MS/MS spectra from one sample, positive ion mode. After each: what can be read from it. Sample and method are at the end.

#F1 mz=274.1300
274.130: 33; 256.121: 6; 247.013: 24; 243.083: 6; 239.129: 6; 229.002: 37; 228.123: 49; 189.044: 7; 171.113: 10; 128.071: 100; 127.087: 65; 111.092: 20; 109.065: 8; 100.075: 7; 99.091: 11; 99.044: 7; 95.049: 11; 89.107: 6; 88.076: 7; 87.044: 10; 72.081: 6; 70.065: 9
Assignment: Tentative composition C13H16N5O2+. Eluted at 0.7 min.
Annotated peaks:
  70.065 C4H8N+
  72.081 C4H10N+
  87.044 C4H7O2+
  88.076 C4H10NO+
  95.049 C6H7O+
  99.044 C5H7O2+
  99.091 C5H11N2+
  100.075 C5H10NO+
  109.065 C7H9O+
  111.092 C6H11N2+
  127.087 C6H11N2O+
  128.071 C6H10NO2+
  256.121 C13H14N5O+ (H2O lost)
  274.130 precursor

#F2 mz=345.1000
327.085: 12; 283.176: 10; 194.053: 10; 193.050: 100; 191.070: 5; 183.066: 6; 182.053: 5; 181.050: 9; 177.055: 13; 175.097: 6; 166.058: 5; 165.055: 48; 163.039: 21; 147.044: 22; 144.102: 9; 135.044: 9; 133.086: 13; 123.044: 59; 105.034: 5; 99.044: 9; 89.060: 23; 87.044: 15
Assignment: C18H17O7+; most likely C18H16O7 as [M+H]+. No structure assigned. Eluted at 1.5 min.
Annotated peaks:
  87.044 C4H7O2+
  89.060 C4H9O2+
  99.044 C5H7O2+
  105.034 C7H5O+
  123.044 C7H7O2+
  135.044 C8H7O2+
  147.044 C9H7O2+
  163.039 C9H7O3+
  165.055 C9H9O3+
  177.055 C10H9O3+
  181.050 C9H9O4+
  183.066 C9H11O4+
  191.070 C11H11O3+
  193.050 C10H9O4+
  327.085 C18H15O6+ (H2O lost)

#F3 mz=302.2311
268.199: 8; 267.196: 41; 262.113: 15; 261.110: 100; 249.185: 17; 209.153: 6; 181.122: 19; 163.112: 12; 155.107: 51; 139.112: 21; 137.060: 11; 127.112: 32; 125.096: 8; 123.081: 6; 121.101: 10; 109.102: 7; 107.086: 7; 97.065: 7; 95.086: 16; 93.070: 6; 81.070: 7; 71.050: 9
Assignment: C16H32NO4+; most likely C16H28O4 as [M+NH4]+. No structure assigned. Eluted at 2.9 min.
Annotated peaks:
  71.050 C4H7O+
  81.070 C6H9+
  93.070 C7H9+
  95.086 C7H11+
  97.065 C6H9O+
  107.086 C8H11+
  109.102 C8H13+
  121.101 C9H13+
  125.096 C8H13O+
  127.112 C8H15O+
  137.060 C8H9O2+
  139.112 C9H15O+
  155.107 C9H15O2+
  163.112 C11H15O+
  209.153 C13H21O2+ (C3H11NO2 lost)
  249.185 C16H25O2+ (2 H2O + NH3 lost)
  267.196 C16H27O3+ (H2O + NH3 lost)

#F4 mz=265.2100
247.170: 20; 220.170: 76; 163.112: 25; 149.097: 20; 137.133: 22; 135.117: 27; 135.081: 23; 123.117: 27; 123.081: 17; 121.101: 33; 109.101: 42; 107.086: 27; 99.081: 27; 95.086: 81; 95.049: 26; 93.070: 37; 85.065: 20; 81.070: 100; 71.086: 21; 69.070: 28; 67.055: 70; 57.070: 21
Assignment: Low-mass fragments fit 57.070 C4H9+. Eluted at 3.5 min.

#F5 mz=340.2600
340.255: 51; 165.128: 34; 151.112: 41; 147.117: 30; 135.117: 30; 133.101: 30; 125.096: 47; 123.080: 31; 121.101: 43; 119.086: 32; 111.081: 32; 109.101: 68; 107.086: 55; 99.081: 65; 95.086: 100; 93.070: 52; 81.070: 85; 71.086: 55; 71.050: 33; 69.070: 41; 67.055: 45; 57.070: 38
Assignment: Low-mass fragments fit 147.117 C11H15+, 135.117 C10H15+, 133.101 C10H13+, 121.101 C9H13+, 119.086 C9H11+, 109.101 C8H13+, 107.086 C8H11+, 95.086 C7H11+, 93.070 C7H9+, 81.070 C6H9+, 71.086 C5H11+, 71.050 C4H7O+, 69.070 C5H9+, 67.055 C5H7+, 57.070 C4H9+. Formula candidates: C18H34N3O3+, score 0.38. Eluted at 3.9 min.

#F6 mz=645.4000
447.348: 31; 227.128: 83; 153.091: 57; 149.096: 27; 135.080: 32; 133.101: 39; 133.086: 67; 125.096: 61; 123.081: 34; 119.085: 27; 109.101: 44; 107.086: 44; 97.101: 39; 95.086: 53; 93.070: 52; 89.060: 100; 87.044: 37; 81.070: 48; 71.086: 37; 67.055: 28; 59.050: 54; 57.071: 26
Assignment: Low-mass fragments fit 133.101 C10H13+, 133.086 C6H13O3+, 125.096 C8H13O+, 119.085 C9H11+, 109.101 C8H13+, 107.086 C8H11+, 97.101 C7H13+, 95.086 C7H11+, 93.070 C7H9+, 89.060 C4H9O2+, 87.044 C4H7O2+, 81.070 C6H9+, 71.086 C5H11+, 67.055 C5H7+, 59.050 C3H7O+, 57.071 C4H9+. Formula candidates: C37H57O9+, score 0.21. Eluted at 4.1 min.

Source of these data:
Organism or sample type: Homo sapiens
Mass spectrometer: Q Exactive
Study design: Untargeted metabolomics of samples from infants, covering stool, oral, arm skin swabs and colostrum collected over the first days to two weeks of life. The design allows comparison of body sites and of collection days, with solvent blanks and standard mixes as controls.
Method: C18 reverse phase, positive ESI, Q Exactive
Time: day 8
Material: arm skin swab
Extract: ethanol-water (9:1)
Tags: SEED, untargeted metabolomics, fecal
Accession: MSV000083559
